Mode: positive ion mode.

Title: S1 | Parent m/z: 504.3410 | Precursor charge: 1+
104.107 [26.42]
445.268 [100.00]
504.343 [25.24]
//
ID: Mass differences fit C3H9N to 445.268. Assigned ions: 445.268 C21H43NaO6P+, 104.107 C5H14NO+. A weak lead: LPC O-16:0, C24H52NO6P, [M+Na]+. (p = 0.63). Retention time: 8.2 min.

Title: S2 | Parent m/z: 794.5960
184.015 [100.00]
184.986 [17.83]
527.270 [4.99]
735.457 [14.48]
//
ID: A weak lead: PC O-38:6, C46H82NO7P, [M+H]+. The selected precursor is its M+2 isotope peak. (p = 0.50). Retention time: 19.5 min.

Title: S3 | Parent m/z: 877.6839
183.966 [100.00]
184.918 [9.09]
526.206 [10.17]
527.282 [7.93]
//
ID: Tentative composition C52H95NO7P+. The selected precursor is its M+1 isotope peak. Retention time: 23.5 min.

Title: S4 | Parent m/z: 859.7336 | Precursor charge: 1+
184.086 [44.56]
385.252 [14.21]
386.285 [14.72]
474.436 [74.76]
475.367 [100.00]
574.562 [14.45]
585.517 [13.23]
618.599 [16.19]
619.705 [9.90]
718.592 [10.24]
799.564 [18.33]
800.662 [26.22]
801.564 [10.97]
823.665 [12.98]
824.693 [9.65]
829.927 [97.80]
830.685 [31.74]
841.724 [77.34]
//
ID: Mass differences fit H2O to 841.724, C3H9N to 800.662. Retention time: 23.6 min.

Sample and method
Mass spectrometer: LTQ Velos ETD
Sample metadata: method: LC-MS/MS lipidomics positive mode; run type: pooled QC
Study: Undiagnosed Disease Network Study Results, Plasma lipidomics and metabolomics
